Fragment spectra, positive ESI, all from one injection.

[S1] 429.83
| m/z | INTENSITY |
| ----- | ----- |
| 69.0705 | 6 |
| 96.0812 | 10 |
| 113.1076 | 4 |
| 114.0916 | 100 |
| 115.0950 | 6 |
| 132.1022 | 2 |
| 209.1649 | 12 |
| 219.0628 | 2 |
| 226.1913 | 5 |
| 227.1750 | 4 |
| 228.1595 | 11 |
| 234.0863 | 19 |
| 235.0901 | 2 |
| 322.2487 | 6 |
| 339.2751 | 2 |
Small ions: 114.0916 C6H12NO+, 96.0812 C6H10N+, 69.0705 C5H9+. Observed at 2.6 min.

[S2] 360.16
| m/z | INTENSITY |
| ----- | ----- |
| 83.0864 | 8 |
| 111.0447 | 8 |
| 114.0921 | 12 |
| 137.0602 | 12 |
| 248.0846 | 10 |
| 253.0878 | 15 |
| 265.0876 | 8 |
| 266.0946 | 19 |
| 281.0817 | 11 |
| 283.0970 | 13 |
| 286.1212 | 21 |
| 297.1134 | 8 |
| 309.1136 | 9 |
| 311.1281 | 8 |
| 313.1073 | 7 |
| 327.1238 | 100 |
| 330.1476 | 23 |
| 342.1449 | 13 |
Small ions: 137.0602 C8H9O2+, 114.0921 C6H12NO+, 111.0447 C6H7O2+. Observed at 2.7 min.

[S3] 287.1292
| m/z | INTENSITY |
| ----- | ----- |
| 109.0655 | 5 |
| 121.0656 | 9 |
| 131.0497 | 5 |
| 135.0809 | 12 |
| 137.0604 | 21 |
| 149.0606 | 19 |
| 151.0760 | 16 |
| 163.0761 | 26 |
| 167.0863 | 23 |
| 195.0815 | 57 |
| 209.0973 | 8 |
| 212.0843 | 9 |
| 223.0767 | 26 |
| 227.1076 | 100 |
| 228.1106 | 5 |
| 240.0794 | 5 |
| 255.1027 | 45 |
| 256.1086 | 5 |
Small ions: 167.0863 C13H11+, 151.0760 C9H11O2+, 137.0604 C8H9O2+, 135.0809 C9H11O+. Observed at 2.7 min.

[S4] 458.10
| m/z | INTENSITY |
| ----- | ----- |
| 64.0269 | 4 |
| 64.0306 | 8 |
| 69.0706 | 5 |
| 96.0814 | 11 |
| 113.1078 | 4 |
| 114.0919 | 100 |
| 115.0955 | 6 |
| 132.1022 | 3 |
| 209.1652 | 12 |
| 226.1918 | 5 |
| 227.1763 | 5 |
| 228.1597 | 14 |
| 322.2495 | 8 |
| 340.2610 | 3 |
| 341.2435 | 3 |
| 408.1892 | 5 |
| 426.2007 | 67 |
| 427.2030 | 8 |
Small ions: 114.0919 C6H12NO+, 96.0814 C6H10N+. Observed at 2.7 min.

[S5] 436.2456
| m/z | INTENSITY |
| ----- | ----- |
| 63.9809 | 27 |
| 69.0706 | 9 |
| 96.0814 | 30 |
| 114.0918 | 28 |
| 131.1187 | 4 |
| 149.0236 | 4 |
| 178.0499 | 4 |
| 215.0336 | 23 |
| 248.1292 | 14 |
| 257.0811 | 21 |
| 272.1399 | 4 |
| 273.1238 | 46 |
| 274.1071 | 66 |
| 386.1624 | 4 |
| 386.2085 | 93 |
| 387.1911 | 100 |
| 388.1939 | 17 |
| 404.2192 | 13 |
Small ions: 114.0918 C6H12NO+, 96.0814 C6H10N+. Observed at 2.7 min.

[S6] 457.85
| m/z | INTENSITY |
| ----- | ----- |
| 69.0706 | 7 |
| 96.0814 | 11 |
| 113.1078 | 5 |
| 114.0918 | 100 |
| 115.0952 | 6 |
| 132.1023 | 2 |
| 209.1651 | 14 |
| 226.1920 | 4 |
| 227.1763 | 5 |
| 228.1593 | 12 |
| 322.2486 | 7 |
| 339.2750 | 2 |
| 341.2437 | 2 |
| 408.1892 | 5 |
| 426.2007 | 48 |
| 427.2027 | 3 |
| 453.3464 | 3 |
Small ions: 114.0918 C6H12NO+, 96.0814 C6H10N+. Observed at 2.7 min.

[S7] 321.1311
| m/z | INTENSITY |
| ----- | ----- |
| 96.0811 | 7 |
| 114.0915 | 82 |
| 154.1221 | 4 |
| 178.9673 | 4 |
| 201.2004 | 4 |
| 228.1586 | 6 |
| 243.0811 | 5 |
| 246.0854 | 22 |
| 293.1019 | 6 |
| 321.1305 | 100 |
Small ions: 114.0915 C6H12NO+, 96.0811 C6H10N+. Observed at 2.7 min.

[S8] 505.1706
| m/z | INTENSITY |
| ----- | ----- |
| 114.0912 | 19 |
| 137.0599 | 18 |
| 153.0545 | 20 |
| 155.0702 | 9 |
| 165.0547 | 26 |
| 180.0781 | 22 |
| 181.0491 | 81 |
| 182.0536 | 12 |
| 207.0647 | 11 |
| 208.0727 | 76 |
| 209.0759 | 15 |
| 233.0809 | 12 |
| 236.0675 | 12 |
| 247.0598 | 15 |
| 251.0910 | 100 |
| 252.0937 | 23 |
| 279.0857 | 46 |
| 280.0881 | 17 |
Small ions: 155.0702 C8H11O3+, 114.0912 C6H12NO+. Observed at 2.8 min.

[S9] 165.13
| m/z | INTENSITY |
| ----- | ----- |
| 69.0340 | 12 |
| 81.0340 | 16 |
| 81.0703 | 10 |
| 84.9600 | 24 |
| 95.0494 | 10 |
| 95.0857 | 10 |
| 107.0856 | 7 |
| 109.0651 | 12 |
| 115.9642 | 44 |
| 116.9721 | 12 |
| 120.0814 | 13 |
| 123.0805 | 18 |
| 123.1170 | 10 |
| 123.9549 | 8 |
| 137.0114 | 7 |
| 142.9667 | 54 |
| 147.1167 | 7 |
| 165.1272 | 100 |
Unknown. Observed at 2.8 min.

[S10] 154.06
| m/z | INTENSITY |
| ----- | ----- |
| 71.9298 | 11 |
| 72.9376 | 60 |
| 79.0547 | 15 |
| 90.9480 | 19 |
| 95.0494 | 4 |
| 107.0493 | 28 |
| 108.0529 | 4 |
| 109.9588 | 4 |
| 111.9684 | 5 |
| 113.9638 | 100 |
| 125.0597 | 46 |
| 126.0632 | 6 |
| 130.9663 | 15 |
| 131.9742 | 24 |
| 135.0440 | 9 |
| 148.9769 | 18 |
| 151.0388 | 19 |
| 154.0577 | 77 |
No confident match or formula. Observed at 2.9 min.

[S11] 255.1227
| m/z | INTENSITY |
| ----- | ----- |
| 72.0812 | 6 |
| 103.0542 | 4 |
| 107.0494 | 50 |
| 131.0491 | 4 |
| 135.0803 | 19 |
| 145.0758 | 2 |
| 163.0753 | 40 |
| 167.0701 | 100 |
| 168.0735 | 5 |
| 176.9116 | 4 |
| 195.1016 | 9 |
Small ions: 135.0803 C9H11O+, 107.0494 C7H7O+, 72.0812 C4H10N+. Observed at 2.9 min.

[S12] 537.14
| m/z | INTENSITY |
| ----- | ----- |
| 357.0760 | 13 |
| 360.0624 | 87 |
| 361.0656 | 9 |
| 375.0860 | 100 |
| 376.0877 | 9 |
No confident match or formula. Observed at 3.0 min.

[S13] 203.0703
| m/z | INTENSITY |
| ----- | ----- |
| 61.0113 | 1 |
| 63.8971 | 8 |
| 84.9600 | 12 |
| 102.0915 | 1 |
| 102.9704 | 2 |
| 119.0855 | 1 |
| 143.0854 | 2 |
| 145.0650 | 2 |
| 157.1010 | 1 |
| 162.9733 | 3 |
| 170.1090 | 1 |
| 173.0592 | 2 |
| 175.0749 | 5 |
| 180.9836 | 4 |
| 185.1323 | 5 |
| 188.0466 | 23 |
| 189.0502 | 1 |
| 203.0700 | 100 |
Small ions: 143.0854 C11H11+. Observed at 3.0 min.

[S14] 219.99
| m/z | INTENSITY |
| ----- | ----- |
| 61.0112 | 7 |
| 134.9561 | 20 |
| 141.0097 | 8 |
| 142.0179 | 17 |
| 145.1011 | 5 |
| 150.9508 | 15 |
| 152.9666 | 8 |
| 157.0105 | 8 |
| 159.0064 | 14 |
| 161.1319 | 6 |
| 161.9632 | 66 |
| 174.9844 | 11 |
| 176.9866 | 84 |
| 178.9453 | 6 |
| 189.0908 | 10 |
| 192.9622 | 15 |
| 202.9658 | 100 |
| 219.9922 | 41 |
Unknown. Observed at 3.1 min.

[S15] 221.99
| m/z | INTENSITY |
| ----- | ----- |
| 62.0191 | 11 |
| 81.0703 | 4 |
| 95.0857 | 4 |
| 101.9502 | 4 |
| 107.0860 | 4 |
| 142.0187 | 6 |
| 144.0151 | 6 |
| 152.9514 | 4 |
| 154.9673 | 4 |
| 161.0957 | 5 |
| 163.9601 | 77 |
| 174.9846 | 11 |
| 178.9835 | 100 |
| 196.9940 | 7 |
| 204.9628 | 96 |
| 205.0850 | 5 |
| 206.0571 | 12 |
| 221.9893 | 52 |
No confident match or formula. Observed at 3.1 min.

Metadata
Organism or sample type: Euphorbiaceae
Mass spectrometer: Q-Exactive Plus
Preparation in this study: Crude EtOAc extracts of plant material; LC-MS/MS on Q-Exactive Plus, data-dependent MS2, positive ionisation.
Material: plant crude extract
Extract: ethyl acetate
Method: Q-Exactive Plus, ddMS2, positive mode
Setting: New Caledonia
Project: New Caledonian Euphorbiaceae part2
